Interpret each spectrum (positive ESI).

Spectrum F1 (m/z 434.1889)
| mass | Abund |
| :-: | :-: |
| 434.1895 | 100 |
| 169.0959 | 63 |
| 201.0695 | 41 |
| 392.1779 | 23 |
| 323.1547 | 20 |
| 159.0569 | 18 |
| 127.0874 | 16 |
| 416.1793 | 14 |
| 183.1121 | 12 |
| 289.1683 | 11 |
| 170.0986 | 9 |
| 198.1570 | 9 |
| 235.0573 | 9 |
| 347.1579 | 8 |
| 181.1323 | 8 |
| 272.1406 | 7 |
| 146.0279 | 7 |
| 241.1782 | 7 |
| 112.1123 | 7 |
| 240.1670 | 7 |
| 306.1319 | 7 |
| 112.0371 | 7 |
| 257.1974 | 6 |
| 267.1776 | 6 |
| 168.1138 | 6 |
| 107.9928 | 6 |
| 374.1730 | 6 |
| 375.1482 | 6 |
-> Ion C17H32N5O4S2+, likely [M+H]+ of C17H31N5O4S2; structure open. Confidence 0.82. It comes off at 0.4 min.
Peaks: 107.9928 C2H6NS2+; 112.1123 C7H14N+; 169.0959 C8H13N2O2+; 181.1323 C10H17N2O+; 183.1121 C9H15N2O2+; 240.1670 C7H22N5O4+ (C10H10S2 lost); 241.1782 C14H25O3+ (C3H7N5OS2 lost); 272.1406 C12H22N3O2S+ (C5H10N2O2S lost); 289.1683 C12H25N4O2S+ (C5H7NO2S lost); 323.1547 C12H27N4O2S2+ (C5H5NO2 lost); 375.1482 C15H27N4O3S2+ (C2H5NO lost); 392.1779 C15H30N5O3S2+ (C2H2O lost); 416.1793 C17H30N5O3S2+ (H2O lost); 434.1895 C17H32N5O4S2+ precursor

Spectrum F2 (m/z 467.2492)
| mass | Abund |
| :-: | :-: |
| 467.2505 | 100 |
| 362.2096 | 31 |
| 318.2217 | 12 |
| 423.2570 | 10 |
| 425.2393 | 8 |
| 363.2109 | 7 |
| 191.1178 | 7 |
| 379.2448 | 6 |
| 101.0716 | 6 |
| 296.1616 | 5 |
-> Ion formula probably C22H35N4O7+. Confidence 0.58. It comes off at 2.5 min.
Peaks: 101.0716 C4H9N2O+; 191.1178 C11H15N2O+; 296.1616 C19H22NO2+ (C3H13N3O5 lost); 423.2570 C21H35N4O5+ (CO2 lost); 425.2393 C20H33N4O6+ (C2H2O lost); 467.2505 C22H35N4O7+ precursor
Possible structures for C22H34N4O7 [M+H]+ (probability): CC(=O)NC(CCCCN=c1ccn(CCCCC(NC(C)=O)C(=O)O)c(C)c1O)C(=O)O: 0.23; none of these: 0.77

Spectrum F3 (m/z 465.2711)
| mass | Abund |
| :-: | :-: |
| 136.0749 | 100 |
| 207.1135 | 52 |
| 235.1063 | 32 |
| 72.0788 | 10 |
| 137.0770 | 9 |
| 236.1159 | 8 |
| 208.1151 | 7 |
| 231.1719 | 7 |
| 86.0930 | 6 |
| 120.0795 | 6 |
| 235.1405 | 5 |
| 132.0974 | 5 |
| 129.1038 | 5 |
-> Ion formula probably C23H37N4O6+. Confidence 0.83. It comes off at 3.2 min.
Peaks: 120.0795 C8H10N+; 136.0749 C8H10NO+; 235.1063 C12H15N2O3+; 236.1159 C15H14N3+

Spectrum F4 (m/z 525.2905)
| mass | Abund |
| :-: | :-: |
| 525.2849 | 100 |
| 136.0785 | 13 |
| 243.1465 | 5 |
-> Ion formula probably C22H46NaO12+. This ion alone may not settle the call. It comes off at 3.2 min.

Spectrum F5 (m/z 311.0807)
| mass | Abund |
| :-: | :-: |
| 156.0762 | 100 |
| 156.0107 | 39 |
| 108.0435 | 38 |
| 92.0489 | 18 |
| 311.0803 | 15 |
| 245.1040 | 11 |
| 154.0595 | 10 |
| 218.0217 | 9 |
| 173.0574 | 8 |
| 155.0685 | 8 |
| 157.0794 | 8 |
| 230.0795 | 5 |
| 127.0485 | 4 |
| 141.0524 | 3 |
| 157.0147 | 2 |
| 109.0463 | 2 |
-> [M+H]+ of C12H14N4O4S, probably Sulfadimethoxine, COc1cc(NS(=O)(=O)c2ccc(N)cc2)nc(OC)n1. Class: Benzene and substituted derivatives. Confidence 0.79. It comes off at 3.9 min.
Peaks: 92.0489 C6H6N+ from *c1ccc(N)cc1; 108.0435 C6H6NO+; 127.0485 C5H7N2O2+ (C7H8N2O2S lost); 154.0595 C6H8N3O2+ from *Nc1cc(OC)nc(OC)n1; 156.0107 C6H6NO2S+ from *S(=O)(=O)c1ccc(N)cc1; 156.0762 C6H10N3O2+ from *Nc1cc(OC)nc(OC)n1; 218.0217 C6H8N3O4S+ from *S(=O)(=O)Nc1cc(OC)nc(OC)n1; 311.0803 C12H15N4O4S+ precursor
Possible structures for C12H14N4O4S [M+H]+ (probability): Sulfadimethoxine, COc1cc(NS(=O)(=O)c2ccc(N)cc2)nc(OC)n1: 0.79; sulphamoprine, COc1cc(OC)nc(NS(=O)(=O)c2ccc(N)cc2)n1: 0.09; Sulfadoxine, COc1ncnc(NS(=O)(=O)c2ccc(N)cc2)c1OC: 0.05; none of these: 0.07

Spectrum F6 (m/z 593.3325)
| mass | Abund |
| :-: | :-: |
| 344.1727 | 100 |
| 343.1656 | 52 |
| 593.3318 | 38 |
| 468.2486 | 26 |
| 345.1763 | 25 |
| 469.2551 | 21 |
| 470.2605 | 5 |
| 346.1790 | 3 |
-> Ion C33H45N4O6+, likely [M+H]+ of C33H44N4O6; structure open. Class: Tetrapyrroles and derivatives. Confidence 0.73. It comes off at 4.1 min.
Peaks: 344.1727 C22H22N3O+; 469.2551 C28H37O6+ (C5H8N4 lost); 593.3318 C33H45N4O6+ precursor
Possible structures for C33H44N4O6 [M+H]+ (probability): CCC1=C(C)C(Cc2[nH]c(C=C3N=C(CC4NC(=O)C(C)C4CC)C(C)=C3CCC(=O)O)c(CCC(=O)O)c2C)NC1=O (in silico): 0.16; none of these: 0.84

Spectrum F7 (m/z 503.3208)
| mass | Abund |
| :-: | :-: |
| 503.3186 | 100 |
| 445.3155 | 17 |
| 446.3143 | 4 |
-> Ion formula probably C24H48NaO9+. Confidence 0.59. It comes off at 6.6 min.
Peaks: 445.3155 C24H45O7+ (H3NaO2 lost); 503.3186 C24H48NaO9+ precursor
Possible structures for C24H48O9 [M+Na]+ (probability): CCCCCCCCCCOCCOCCOCCOCCOCCOCCOCC(=O)O: 0.43; none of these: 0.57

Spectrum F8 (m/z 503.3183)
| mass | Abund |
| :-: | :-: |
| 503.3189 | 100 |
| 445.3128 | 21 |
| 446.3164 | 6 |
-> Ion formula probably C24H48NaO9+. Confidence 0.59. It comes off at 6.6 min.
Possible structures for C24H48O9 [M+Na]+ (probability): CCCCCCCCCCOCCOCCOCCOCCOCCOCCOCC(=O)O: 0.43; none of these: 0.57

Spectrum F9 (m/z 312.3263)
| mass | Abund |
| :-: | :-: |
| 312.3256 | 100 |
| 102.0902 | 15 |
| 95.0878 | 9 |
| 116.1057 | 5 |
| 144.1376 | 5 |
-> [M+H]+ of C20H41NO; a weak lead is Icosanamide, CCCCCCCCCCCCCCCCCCCC(N)=O or something close to it. Class: Fatty Acyls. Confidence 0.51. It comes off at 9.2 min.
Peaks: 102.0902 C5H12NO+; 116.1057 C6H14NO+ (C14H28 lost); 144.1376 C8H18NO+ (C12H24 lost); 312.3256 C20H42NO+ precursor
Possible structures for C20H41NO [M+H]+ (probability): Icosanamide, CCCCCCCCCCCCCCCCCCCC(N)=O: 0.22; N,N-dimethyloctadecanamide, CCCCCCCCCCCCCCCCCC(=O)N(C)C: 0.04; none of these: 0.74

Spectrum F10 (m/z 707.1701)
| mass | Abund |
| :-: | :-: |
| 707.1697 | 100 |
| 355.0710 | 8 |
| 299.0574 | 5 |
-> Reads as siloxane background ion. This scan alone may not settle the call. Confidence 0.93. It comes off at 9.6 min.

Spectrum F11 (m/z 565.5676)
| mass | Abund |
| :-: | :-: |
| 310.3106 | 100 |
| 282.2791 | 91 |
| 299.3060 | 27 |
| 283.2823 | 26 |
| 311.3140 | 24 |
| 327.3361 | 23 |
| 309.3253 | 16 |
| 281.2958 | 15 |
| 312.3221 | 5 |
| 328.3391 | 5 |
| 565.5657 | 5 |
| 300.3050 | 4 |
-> [M+H]+ of C36H72N2O2; probably N-[2-(hexadecanoylamino)ethyl]octadecanamide, CCCCCCCCCCCCCCCCCC(=O)NCCNC(=O)CCCCCCCCCCCCCCC or a near isomer. Confidence 0.73. It comes off at 9.6 min.
Peaks: 281.2958 C18H37N2+; 282.2791 C18H36NO+; 299.3060 C18H39N2O+; 309.3253 C20H41N2+; 310.3106 C20H40NO+; 327.3361 C20H43N2O+; 565.5657 C36H73N2O2+ precursor
Possible structures for C36H72N2O2 [M+H]+ (probability): N-[2-(hexadecanoylamino)ethyl]octadecanamide, CCCCCCCCCCCCCCCCCC(=O)NCCNC(=O)CCCCCCCCCCCCCCC: 0.73; none of these: 0.27

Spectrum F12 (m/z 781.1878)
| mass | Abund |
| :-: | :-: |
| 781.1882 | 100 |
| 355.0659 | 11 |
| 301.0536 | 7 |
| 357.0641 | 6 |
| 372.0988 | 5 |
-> Reads as siloxane background ion. This scan alone may not settle the call. Confidence 0.93. It comes off at 10.0 min.

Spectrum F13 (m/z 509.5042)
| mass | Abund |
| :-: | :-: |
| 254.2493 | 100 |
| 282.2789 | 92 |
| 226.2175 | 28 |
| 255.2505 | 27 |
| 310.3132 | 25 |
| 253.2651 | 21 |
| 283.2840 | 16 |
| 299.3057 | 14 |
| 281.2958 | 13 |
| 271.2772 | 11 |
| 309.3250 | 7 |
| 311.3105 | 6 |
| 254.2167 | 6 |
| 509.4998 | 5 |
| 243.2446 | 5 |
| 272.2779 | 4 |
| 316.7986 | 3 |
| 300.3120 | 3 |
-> Ion formula C32H65N2O2+; adduct and structure open. This scan alone may not settle the call. It comes off at 10.6 min.

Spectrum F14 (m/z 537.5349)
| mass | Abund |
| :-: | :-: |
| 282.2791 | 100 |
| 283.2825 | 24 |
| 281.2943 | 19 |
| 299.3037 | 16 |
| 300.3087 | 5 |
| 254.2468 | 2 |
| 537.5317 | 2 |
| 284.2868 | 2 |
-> [M+H]+ of C34H68N2O2; a weak lead is N-[2-(hexadecanoylamino)ethyl]hexadecanamide, CCCCCCCCCCCCCCCC(=O)NCCNC(=O)CCCCCCCCCCCCCCC or something close to it. Class: Fatty Acyls. Confidence 0.68. It comes off at 11.4 min.
Peaks: 281.2943 C18H37N2+; 282.2791 C18H36NO+; 299.3037 C18H39N2O+; 537.5317 C34H69N2O2+ precursor
Possible structures for C34H68N2O2 [M+H]+ (probability): N-[2-(hexadecanoylamino)ethyl]hexadecanamide, CCCCCCCCCCCCCCCC(=O)NCCNC(=O)CCCCCCCCCCCCCCC: 0.68; none of these: 0.32

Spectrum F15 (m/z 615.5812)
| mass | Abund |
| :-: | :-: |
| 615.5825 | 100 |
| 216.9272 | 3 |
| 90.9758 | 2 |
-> Reads as inorganic or metal-containing ion. This scan alone may not settle the call. Confidence 0.78. It comes off at 11.7 min.

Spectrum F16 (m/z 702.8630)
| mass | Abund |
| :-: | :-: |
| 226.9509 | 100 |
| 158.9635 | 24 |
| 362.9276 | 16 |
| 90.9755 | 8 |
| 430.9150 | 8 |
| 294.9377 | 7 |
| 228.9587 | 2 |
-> Probably not a sample metabolite as such: salt cluster ion, C7H14O21P2Na9+. This scan alone may not settle the call. Confidence 0.77. It comes off at 12.1 min.

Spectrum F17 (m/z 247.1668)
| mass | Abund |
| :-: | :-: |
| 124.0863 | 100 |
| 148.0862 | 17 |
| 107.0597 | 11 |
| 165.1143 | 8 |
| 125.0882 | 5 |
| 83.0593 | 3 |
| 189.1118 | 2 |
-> Ion formula probably C12H19N6+. Confidence 0.74. It comes off at 12.2 min.
Peaks: 107.0597 C6H7N2+ (C6H12N4 lost); 124.0863 C6H10N3+ (C6H9N3 lost); 148.0862 C8H10N3+ (C4H9N3 lost)

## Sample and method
Organism or sample type: Mus musculus
Acquired on: maXis
Preparation in this study: Extraction with 50% MeOH containing sulfamethazine, resuspended in 50% MeOH; C18 reversed-phase UHPLC, Bruker maXis Impact, positive mode LC-MS/MS.
Latitude and longitude as deposited: 34.15 N, 118.14 W
Extract: 50% methanol
Time: post-injection day 10
Material: cecal content
Genotype: TH-Cre
Method: C18 UHPLC maXis positive
Treatment: DREADD stimulation
Title: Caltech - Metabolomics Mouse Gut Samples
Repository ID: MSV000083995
